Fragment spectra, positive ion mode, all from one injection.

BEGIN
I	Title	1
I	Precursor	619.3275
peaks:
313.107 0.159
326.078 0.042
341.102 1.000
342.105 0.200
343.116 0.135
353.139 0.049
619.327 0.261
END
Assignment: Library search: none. Ranked ion formulas (unconfirmed): C38H43N4O4+, score 0.12. Retention 6.7 min.

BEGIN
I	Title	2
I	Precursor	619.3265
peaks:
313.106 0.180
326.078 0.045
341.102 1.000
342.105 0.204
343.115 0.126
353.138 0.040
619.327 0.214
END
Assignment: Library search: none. Ranked ion formulas (unconfirmed): C38H43N4O4+, score 0.09. Retention 6.8 min.

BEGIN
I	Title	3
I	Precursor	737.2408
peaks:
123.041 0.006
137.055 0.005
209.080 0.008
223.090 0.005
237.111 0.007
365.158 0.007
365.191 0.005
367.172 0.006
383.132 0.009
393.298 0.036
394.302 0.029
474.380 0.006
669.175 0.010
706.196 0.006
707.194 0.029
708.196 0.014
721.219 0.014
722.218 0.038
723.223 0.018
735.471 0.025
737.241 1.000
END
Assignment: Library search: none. No formula scored well. Neutral losses: CH5N to 706.196, C5H8 to 669.175. Retention 6.8 min.

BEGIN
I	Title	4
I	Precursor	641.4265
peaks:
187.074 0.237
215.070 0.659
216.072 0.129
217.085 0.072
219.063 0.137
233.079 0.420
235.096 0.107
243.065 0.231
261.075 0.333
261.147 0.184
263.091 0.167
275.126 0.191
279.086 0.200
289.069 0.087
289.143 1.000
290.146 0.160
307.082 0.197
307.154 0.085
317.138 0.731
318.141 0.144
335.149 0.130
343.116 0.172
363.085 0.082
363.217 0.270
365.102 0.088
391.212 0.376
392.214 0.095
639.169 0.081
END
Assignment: Tentative composition C35H61O10+. Another ion of the same compound would help confirm this. Estimated probability 0.55. Retention 6.8 min.
Peak formulas, by exact mass: m/z 187.074 C12H11O2+; m/z 215.070 C13H11O3+; m/z 217.085 C13H13O3+; m/z 219.063 C12H11O4+; m/z 233.079 C13H13O4+; m/z 235.096 C13H15O4+; m/z 243.065 C14H11O4+; m/z 261.075 C14H13O5+; m/z 261.147 C16H21O3+; m/z 263.091 C14H15O5+; m/z 275.126 C16H19O4+; m/z 279.086 C14H15O6+; m/z 289.069 C15H13O6+; m/z 289.143 C17H21O4+; m/z 307.082 C15H15O7+; m/z 307.154 C17H23O5+; m/z 317.138 C18H21O5+; m/z 335.149 C18H23O6+; m/z 343.116 C19H19O6+; m/z 363.217 C21H31O5+

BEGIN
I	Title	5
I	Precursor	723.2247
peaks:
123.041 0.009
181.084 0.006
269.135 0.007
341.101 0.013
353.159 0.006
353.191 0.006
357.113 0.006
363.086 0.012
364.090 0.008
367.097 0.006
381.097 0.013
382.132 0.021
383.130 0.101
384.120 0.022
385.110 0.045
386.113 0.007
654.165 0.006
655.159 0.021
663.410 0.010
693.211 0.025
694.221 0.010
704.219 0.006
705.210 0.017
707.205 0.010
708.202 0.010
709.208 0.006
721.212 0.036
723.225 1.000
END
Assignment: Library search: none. No formula scored well. Neutral losses: H2O to 705.210, CH2O to 693.211, C5H8 to 655.159. Retention 6.8 min.

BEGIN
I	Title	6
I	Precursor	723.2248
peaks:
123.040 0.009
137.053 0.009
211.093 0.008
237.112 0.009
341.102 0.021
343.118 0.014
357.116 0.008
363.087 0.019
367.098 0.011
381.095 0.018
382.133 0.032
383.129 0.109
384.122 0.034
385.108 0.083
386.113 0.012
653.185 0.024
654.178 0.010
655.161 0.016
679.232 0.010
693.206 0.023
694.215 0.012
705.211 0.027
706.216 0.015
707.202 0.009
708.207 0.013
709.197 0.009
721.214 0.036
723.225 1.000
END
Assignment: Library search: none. No formula scored well. Neutral losses: H2O to 705.211, C5H8 to 655.161. Retention 6.8 min.

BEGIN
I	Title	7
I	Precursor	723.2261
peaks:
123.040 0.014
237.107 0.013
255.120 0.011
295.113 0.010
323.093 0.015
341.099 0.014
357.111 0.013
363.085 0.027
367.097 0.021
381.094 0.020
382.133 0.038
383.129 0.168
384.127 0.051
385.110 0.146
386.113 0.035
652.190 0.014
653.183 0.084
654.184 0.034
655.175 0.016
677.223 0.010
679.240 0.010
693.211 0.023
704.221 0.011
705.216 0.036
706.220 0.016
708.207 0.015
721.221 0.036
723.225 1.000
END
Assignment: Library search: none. Ranked ion formulas (unconfirmed): C32H39N2O17+, score 0.15. Neutral losses: H2O to 705.216, CH2O to 693.211. Retention 6.8 min.

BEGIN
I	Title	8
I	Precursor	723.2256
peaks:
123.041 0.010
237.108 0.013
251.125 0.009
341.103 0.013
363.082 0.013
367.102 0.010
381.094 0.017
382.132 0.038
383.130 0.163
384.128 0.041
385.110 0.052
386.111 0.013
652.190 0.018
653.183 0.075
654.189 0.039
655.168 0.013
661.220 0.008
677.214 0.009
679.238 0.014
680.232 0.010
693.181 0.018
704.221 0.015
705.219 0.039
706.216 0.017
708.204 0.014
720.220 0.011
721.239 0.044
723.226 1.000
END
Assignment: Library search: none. Ranked ion formulas (unconfirmed): C35H40NaO15+, score 0.09. Retention 6.9 min.

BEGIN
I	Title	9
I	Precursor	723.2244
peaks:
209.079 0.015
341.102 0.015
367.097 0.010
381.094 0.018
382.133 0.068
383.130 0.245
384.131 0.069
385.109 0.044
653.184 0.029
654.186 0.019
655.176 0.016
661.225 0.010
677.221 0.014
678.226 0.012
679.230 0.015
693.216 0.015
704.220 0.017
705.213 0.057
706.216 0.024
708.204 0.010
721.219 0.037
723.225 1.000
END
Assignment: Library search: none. Ranked ion formulas (unconfirmed): C32H39N2O17+, score 0.26; C35H40NaO15+, score 0.13. Neutral losses: H2O to 705.213. Retention 6.9 min.

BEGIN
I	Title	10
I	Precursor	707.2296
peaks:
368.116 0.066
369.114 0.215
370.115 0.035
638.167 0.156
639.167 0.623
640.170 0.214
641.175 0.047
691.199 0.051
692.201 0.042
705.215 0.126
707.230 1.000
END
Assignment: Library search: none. Ranked ion formulas (unconfirmed): C32H39N2O16+, score 0.08. Neutral losses: C5H8 to 639.167. Retention 6.9 min.

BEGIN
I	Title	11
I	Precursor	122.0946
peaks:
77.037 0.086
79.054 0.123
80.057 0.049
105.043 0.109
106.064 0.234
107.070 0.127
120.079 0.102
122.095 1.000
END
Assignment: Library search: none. No formula scored well. Neutral losses: C2H7N to 77.037. Low-mass fragments fit 107.070 C4H11O3+, 79.054 C6H7+. Retention 6.9 min.

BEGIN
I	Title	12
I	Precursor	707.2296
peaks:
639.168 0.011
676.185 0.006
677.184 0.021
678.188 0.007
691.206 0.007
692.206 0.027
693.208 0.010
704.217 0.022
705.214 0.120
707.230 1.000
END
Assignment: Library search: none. Ranked ion formulas (unconfirmed): C32H39N2O16+, score 0.09. Retention 6.9 min.

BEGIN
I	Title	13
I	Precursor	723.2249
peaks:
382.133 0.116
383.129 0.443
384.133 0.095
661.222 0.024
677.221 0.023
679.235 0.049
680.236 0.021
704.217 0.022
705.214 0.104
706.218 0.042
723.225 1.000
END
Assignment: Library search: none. Ranked ion formulas (unconfirmed): C32H39N2O17+, score 0.29. Neutral losses: H2O to 705.214, CO2 to 679.235. Retention 7.0 min.

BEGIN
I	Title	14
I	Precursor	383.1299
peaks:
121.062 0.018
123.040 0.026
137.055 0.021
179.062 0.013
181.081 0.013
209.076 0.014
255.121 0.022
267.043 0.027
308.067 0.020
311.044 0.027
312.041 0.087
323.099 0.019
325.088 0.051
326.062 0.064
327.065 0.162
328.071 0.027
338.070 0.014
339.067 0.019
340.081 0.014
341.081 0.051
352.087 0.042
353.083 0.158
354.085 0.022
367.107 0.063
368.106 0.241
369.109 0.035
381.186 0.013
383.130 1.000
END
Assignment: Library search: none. No formula scored well. Neutral losses: CH5N to 352.087, C3H6 to 341.081, C4H8 to 327.065. Retention 7.0 min.

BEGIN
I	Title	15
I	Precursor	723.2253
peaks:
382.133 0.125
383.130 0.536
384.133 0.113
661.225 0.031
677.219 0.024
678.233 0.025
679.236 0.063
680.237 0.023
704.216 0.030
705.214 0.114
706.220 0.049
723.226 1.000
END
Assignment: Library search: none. No formula scored well. Neutral losses: H2O to 705.214, CO2 to 679.236. Retention 7.0 min.

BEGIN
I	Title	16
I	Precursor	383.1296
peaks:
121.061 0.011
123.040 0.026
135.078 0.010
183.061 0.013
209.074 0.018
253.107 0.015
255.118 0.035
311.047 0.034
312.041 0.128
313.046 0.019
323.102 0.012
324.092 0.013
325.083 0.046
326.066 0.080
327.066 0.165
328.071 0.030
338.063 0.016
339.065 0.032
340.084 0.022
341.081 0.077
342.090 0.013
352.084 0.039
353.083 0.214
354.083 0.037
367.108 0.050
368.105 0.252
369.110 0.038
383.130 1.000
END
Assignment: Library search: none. No formula scored well. Neutral losses: C3H6 to 341.081, C4H8 to 327.066. Retention 7.0 min.

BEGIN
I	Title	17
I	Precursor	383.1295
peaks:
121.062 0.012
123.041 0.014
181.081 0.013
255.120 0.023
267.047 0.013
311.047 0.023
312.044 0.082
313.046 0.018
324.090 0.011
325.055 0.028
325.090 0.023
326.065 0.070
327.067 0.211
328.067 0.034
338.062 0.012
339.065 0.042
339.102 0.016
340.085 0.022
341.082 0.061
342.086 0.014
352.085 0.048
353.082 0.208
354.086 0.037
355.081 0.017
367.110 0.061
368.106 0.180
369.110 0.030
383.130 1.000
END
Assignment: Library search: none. No formula scored well. Neutral losses: CH5N to 352.085, C3H6 to 341.082, C4H8 to 327.067. Retention 7.0 min.

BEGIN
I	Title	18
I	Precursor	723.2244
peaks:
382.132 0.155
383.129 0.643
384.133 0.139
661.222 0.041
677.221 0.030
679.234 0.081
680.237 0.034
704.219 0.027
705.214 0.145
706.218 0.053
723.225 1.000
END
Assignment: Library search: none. No formula scored well. Neutral losses: H2O to 705.214, CO2 to 679.234. Retention 7.1 min.

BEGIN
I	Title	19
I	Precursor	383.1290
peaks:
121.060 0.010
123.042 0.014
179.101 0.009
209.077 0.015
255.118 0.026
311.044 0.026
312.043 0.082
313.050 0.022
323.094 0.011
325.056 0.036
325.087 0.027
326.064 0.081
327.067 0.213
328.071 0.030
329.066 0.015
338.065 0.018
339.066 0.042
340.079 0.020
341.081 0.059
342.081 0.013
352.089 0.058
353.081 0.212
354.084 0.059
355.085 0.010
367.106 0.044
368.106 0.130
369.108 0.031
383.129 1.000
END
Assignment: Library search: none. No formula scored well. Neutral losses: C3H6 to 341.081, C4H8 to 327.067. Retention 7.1 min.

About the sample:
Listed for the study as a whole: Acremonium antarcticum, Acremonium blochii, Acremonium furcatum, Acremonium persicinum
MS platform: impact HD
Preparation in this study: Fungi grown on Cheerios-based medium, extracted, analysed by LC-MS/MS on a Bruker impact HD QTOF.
Method: LC-MS/MS, Bruker impact HD
Medium: Cheerios-based medium
Dataset: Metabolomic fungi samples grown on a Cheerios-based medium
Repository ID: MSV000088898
